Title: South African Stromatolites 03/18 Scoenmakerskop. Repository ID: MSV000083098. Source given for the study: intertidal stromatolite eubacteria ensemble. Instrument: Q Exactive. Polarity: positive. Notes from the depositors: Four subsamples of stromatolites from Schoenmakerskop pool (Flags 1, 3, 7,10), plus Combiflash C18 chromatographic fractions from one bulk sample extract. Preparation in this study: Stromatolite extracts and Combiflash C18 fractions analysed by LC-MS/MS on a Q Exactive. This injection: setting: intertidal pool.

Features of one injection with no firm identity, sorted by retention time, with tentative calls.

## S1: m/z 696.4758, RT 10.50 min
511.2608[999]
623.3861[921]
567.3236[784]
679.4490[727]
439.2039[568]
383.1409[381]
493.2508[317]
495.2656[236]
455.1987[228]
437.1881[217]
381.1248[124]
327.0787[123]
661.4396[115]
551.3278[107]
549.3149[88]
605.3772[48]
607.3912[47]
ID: Tentative composition C42H67NO5P+. Estimated probability 0.62.
Peak formulas, by exact mass: 679.4490 = C42H64O5P+ loss of NH3; 661.4396 = C42H62O4P+ loss of H2O + NH3; 623.3861 = C38H56O5P+ loss of C4H11N; 607.3912 = C38H56O4P+ loss of C4H11NO; 567.3236 = C34H48O5P+ loss of C8H19N; 551.3278 = C34H48O4P+ loss of C8H19NO; 511.2608 = C30H40O5P+ loss of C12H27N; 495.2656 = C30H40O4P+; 455.1987 = C26H32O5P+; 439.2039 = C26H32O4P+; 383.1409 = C22H24O4P+; 381.1248 = C22H22O4P+; 327.0787 = C18H16O4P+

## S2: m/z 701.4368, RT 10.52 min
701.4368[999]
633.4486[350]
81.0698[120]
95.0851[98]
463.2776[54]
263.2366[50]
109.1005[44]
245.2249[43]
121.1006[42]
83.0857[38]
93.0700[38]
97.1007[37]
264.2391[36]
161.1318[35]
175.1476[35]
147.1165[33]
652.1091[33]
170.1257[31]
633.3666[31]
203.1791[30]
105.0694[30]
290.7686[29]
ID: By mass alone: 147.1165 C11H15+, 105.0694 C8H9+, 97.1007 C7H13+, 95.0851 C7H11+, 93.0700 C7H9+, 83.0857 C6H11+, 81.0698 C6H9+. No confident formula. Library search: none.

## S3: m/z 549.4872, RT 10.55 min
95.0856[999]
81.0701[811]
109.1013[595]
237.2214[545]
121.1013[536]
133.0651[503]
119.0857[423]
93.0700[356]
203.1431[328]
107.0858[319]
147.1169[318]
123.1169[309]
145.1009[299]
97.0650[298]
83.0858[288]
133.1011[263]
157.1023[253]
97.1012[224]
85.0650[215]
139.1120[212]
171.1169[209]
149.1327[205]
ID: Ranked ion formulas (unconfirmed): C35H65O4+ 0.86. Under C35H65O4+: main product ions: 237.2214 C16H29O+, 203.1431 C14H19O+, 171.1169 C13H15+, 149.1327 C11H17+, 147.1169 C11H15+, 145.1009 C11H13+, 139.1120 C9H15O+, 133.1011 C10H13+, 133.0651 C9H9O+, 123.1169 C9H15+, 119.0857 C9H11+, 109.1013 C8H13+, 107.0858 C8H11+, 97.1012 C7H13+, 97.0650 C6H9O+, 95.0856 C7H11+, 93.0700 C7H9+, 85.0650 C5H9O+, 83.0858 C6H11+, 81.0701 C6H9+. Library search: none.

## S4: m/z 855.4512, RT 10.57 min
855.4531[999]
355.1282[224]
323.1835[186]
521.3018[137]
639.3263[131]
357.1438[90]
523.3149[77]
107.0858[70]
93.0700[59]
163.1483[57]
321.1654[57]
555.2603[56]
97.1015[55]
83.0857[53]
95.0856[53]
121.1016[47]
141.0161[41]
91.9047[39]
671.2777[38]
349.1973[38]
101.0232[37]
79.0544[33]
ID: By mass alone: 163.1483 C12H19+, 107.0858 C8H11+, 101.0232 C4H5O3+, 97.1015 C7H13+, 95.0856 C7H11+, 93.0700 C7H9+, 83.0857 C6H11+, 79.0544 C6H7+. No confident formula. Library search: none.

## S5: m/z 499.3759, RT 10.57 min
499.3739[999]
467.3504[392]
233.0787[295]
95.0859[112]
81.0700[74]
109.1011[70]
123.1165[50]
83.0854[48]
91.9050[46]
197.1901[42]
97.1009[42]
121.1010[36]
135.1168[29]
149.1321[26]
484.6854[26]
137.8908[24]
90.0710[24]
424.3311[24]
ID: Tentative composition C30H52NaO4+. Estimated probability 0.85.
Peak formulas, by exact mass: 499.3739 = C30H52NaO4+ (precursor); 467.3504 = C29H48NaO3+ loss of CH4O; 233.0787 = C11H14NaO4+; 197.1901 = C13H25O+; 149.1321 = C11H17+; 135.1168 = C10H15+; 123.1165 = C9H15+; 109.1011 = C8H13+; 97.1009 = C7H13+; 95.0859 = C7H11+; 83.0854 = C6H11+; 81.0700 = C6H9+

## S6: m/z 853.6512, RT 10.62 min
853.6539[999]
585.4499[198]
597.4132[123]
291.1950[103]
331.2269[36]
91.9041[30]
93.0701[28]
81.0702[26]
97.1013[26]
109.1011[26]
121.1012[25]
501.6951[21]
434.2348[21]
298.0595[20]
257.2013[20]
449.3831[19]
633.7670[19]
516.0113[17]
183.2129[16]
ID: Tentative composition C51H90NaO8+.
Peak formulas, by exact mass: 853.6539 = C51H90NaO8+ (precursor); 597.4132 = C35H58NaO6+; 449.3831 = C25H53O6+; 331.2269 = C21H31O3+; 291.1950 = C18H27O3+; 109.1011 = C8H13+; 97.1013 = C7H13+; 93.0701 = C7H9+; 81.0702 = C6H9+

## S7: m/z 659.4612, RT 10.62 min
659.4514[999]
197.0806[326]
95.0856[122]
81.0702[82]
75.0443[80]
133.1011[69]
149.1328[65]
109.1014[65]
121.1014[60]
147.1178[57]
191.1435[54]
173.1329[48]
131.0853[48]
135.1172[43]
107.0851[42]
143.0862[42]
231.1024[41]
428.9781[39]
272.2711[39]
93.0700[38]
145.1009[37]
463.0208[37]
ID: By mass alone: 173.1329 C13H17+, 149.1328 C11H17+, 145.1009 C11H13+, 143.0862 C11H11+, 135.1172 C10H15+, 133.1011 C10H13+, 131.0853 C10H11+, 109.1014 C8H13+, 107.0851 C8H11+, 95.0856 C7H11+, 93.0700 C7H9+, 81.0702 C6H9+, 75.0443 C3H7O2+. No confident formula. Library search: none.

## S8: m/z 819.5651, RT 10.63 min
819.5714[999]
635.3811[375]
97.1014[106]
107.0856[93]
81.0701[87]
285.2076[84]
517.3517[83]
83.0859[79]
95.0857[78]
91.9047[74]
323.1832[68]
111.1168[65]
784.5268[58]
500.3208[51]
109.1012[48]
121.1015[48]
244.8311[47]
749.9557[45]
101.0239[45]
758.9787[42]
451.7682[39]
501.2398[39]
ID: Mass differences fit H2O + NH3 to 784.5268. By mass alone: 111.1168 C8H15+, 109.1012 C8H13+, 107.0856 C8H11+, 101.0239 C4H5O3+, 97.1014 C7H13+, 95.0857 C7H11+, 83.0859 C6H11+, 81.0701 C6H9+. No confident formula. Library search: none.

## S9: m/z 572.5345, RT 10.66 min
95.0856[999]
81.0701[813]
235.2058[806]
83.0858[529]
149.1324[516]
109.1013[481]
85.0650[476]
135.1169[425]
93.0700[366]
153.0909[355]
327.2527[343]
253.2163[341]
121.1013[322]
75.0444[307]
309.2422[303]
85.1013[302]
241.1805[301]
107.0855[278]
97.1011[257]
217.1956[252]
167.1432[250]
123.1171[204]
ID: By mass alone: 167.1432 C11H19O+, 149.1324 C11H17+, 135.1169 C10H15+, 123.1171 C9H15+, 109.1013 C8H13+, 107.0855 C8H11+, 97.1011 C7H13+, 95.0856 C7H11+, 93.0700 C7H9+, 85.1013 C6H13+, 85.0650 C5H9O+, 83.0858 C6H11+, 81.0701 C6H9+, 75.0444 C3H7O2+. No confident formula. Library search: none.

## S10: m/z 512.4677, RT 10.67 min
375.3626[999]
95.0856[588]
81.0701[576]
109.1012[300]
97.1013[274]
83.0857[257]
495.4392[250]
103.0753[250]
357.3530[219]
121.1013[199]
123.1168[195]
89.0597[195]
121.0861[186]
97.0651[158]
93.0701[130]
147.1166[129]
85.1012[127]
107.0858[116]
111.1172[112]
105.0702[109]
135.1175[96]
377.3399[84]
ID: Likely formula C31H58O4 ([M+NH4]+, ion C31H62NO4+). Estimated probability 0.93.
Peak formulas, by exact mass: 147.1166 = C11H15+; 135.1175 = C10H15+; 123.1168 = C9H15+; 111.1172 = C8H15+; 109.1012 = C8H13+; 107.0858 = C8H11+; 105.0702 = C8H9+; 103.0753 = C5H11O2+; 97.1013 = C7H13+; 97.0651 = C6H9O+; 95.0856 = C7H11+; 93.0701 = C7H9+; 85.1012 = C6H13+; 83.0857 = C6H11+; 81.0701 = C6H9+

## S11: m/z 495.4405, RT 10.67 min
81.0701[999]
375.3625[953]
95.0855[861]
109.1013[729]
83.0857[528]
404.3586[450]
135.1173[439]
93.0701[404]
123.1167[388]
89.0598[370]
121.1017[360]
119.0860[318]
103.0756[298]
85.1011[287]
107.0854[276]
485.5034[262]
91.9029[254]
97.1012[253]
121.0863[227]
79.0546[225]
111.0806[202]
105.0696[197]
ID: Tentative composition C31H59O4+. Estimated probability 0.63.
Peak formulas, by exact mass: 375.3625 = C26H47O+ loss of C5H12O3; 135.1173 = C10H15+; 123.1167 = C9H15+; 119.0860 = C9H11+; 111.0806 = C7H11O+; 109.1013 = C8H13+; 107.0854 = C8H11+; 105.0696 = C8H9+; 103.0756 = C5H11O2+; 97.1012 = C7H13+; 95.0855 = C7H11+; 93.0701 = C7H9+; 85.1011 = C6H13+; 83.0857 = C6H11+; 81.0701 = C6H9+; 79.0546 = C6H7+

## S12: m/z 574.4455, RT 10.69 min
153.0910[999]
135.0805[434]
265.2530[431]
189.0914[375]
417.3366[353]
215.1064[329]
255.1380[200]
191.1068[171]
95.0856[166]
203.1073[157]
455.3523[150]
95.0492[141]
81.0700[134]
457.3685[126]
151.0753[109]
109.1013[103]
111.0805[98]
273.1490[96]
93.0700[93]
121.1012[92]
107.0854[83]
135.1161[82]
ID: Likely formula C33H61NO5 ([M+Na]+, ion C33H61NNaO5+). Another ion of the same compound would help confirm this. Estimated probability 0.78.
Peak formulas, by exact mass: 457.3685 = C30H49O3+ loss of C3H12NNaO2; 455.3523 = C30H47O3+ loss of C3H14NNaO2; 417.3366 = C27H45O3+ loss of C6H16NNaO2; 273.1490 = C17H21O3+; 265.2530 = C18H33O+; 255.1380 = C17H19O2+; 215.1064 = C14H15O2+; 203.1073 = C13H15O2+; 191.1068 = C12H15O2+; 189.0914 = C12H13O2+; 153.0910 = C9H13O2+; 151.0753 = C9H11O2+; 135.1161 = C10H15+; 135.0805 = C9H11O+; 111.0805 = C7H11O+; 109.1013 = C8H13+; 107.0854 = C8H11+; 95.0856 = C7H11+; 95.0492 = C6H7O+; 93.0700 = C7H9+; 81.0700 = C6H9+

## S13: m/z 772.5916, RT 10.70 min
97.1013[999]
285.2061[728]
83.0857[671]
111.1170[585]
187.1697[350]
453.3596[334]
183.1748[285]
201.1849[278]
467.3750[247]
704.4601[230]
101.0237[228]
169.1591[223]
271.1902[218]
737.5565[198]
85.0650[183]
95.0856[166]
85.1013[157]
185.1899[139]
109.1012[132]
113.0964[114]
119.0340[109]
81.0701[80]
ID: Mass differences fit H2O + NH3 to 737.5565. By mass alone: 169.1591 C11H21O+, 119.0340 C4H7O4+, 113.0964 C7H13O+, 111.1170 C8H15+, 109.1012 C8H13+, 101.0237 C4H5O3+, 97.1013 C7H13+, 95.0856 C7H11+, 85.1013 C6H13+, 85.0650 C5H9O+, 83.0857 C6H11+, 81.0701 C6H9+. No confident formula. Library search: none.

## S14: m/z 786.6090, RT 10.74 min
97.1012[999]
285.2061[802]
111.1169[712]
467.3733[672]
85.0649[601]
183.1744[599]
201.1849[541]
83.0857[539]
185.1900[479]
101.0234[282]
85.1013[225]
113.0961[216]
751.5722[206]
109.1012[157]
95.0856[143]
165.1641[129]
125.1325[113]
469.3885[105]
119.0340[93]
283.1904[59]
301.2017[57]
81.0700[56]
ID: Mass differences fit H2O + NH3 to 751.5722. By mass alone: 165.1641 C12H21+, 125.1325 C9H17+, 119.0340 C4H7O4+, 113.0961 C7H13O+, 111.1169 C8H15+, 109.1012 C8H13+, 101.0234 C4H5O3+, 97.1012 C7H13+, 95.0856 C7H11+, 85.1013 C6H13+, 85.0649 C5H9O+, 83.0857 C6H11+, 81.0700 C6H9+. No confident formula. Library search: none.

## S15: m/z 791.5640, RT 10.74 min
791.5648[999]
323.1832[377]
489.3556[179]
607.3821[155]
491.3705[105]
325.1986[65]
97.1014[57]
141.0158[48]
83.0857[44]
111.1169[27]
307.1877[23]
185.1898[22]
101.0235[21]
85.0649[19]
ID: By mass alone: 111.1169 C8H15+, 101.0235 C4H5O3+, 97.1014 C7H13+, 85.0649 C5H9O+, 83.0857 C6H11+. No confident formula. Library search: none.

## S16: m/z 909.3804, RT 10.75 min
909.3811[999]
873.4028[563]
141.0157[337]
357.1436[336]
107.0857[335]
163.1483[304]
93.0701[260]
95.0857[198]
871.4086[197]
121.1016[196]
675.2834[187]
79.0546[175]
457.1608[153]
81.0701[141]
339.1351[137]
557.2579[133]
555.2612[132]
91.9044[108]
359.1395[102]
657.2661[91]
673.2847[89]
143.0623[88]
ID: Mass differences fit HCl to 873.4028. By mass alone: 163.1483 C12H19+, 107.0857 C8H11+, 95.0857 C7H11+, 93.0701 C7H9+, 81.0701 C6H9+, 79.0546 C6H7+. No confident formula. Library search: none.

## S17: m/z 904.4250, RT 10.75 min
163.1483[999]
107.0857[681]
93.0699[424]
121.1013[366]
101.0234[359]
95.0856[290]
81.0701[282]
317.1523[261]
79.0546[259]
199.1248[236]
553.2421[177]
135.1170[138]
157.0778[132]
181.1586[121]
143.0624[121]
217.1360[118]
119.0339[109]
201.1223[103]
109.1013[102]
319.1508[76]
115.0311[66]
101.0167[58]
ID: By mass alone: 163.1483 C12H19+, 135.1170 C10H15+, 119.0339 C4H7O4+, 109.1013 C8H13+, 107.0857 C8H11+, 101.0234 C4H5O3+, 95.0856 C7H11+, 93.0699 C7H9+, 81.0701 C6H9+, 79.0546 C6H7+. No confident formula. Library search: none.

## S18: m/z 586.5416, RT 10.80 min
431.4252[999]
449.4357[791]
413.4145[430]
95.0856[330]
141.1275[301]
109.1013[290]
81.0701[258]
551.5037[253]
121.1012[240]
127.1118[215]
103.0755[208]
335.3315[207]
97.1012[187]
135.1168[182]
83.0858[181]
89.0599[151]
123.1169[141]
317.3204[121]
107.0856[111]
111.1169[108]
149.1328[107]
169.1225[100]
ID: Tentative composition C35H72NO5+. The call may need more than this one scan. Estimated probability 0.77.
Peak formulas, by exact mass: 551.5037 = C35H67O4+ loss of H2O + NH3; 317.3204 = C23H41+; 169.1225 = C10H17O2+; 149.1328 = C11H17+; 141.1275 = C9H17O+; 135.1168 = C10H15+; 127.1118 = C8H15O+; 123.1169 = C9H15+; 111.1169 = C8H15+; 109.1013 = C8H13+; 107.0856 = C8H11+; 103.0755 = C5H11O2+; 97.1012 = C7H13+; 95.0856 = C7H11+; 83.0858 = C6H11+; 81.0701 = C6H9+

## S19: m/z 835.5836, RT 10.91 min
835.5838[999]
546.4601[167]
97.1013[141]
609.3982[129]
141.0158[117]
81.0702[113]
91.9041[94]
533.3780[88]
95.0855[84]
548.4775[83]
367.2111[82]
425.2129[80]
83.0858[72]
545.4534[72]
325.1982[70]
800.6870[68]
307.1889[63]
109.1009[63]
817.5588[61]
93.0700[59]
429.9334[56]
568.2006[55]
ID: By mass alone: 109.1009 C8H13+, 97.1013 C7H13+, 95.0855 C7H11+, 93.0700 C7H9+, 83.0858 C6H11+, 81.0702 C6H9+. No confident formula. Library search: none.

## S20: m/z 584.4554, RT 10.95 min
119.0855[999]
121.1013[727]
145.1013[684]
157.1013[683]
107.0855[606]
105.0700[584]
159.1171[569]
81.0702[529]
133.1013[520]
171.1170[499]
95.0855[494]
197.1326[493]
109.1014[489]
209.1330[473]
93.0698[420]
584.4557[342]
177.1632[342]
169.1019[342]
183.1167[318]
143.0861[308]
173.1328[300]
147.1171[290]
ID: By mass alone: 173.1328 C13H17+, 171.1170 C13H15+, 169.1019 C13H13+, 159.1171 C12H15+, 157.1013 C12H13+, 147.1171 C11H15+, 145.1013 C11H13+, 143.0861 C11H11+, 133.1013 C10H13+, 119.0855 C9H11+, 109.1014 C8H13+, 107.0855 C8H11+, 105.0700 C8H9+, 95.0855 C7H11+, 93.0698 C7H9+, 81.0702 C6H9+. No confident formula. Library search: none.

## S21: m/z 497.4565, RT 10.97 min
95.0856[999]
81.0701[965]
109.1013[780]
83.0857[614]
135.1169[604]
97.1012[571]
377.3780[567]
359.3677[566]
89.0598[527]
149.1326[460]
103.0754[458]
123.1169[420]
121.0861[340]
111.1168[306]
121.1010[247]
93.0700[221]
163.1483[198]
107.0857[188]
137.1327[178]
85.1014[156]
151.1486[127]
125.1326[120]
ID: Tentative composition C31H61O4+. Estimated probability 0.67.
Peak formulas, by exact mass: 377.3780 = C26H49O+ loss of C5H12O3; 163.1483 = C12H19+; 151.1486 = C11H19+; 149.1326 = C11H17+; 137.1327 = C10H17+; 135.1169 = C10H15+; 125.1326 = C9H17+; 123.1169 = C9H15+; 111.1168 = C8H15+; 109.1013 = C8H13+; 107.0857 = C8H11+; 103.0754 = C5H11O2+; 97.1012 = C7H13+; 95.0856 = C7H11+; 93.0700 = C7H9+; 85.1014 = C6H13+; 83.0857 = C6H11+; 81.0701 = C6H9+

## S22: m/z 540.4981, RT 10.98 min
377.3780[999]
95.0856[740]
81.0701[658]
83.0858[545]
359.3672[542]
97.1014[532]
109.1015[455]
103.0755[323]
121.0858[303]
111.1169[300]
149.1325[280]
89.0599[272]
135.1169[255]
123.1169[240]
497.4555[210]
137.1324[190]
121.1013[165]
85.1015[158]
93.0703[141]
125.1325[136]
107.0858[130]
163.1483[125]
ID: Ranked ion formulas (unconfirmed): C33H66NO4+ 0.79. Under C33H66NO4+: fragments: 497.4555 C31H61O4+, 377.3780 C26H49O+, 163.1483 C12H19+, 149.1325 C11H17+, 137.1324 C10H17+, 135.1169 C10H15+, 125.1325 C9H17+, 123.1169 C9H15+, 111.1169 C8H15+, 109.1015 C8H13+, 107.0858 C8H11+, 103.0755 C5H11O2+, 97.1014 C7H13+, 95.0856 C7H11+, 93.0703 C7H9+, 85.1015 C6H13+, 83.0858 C6H11+, 81.0701 C6H9+. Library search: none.
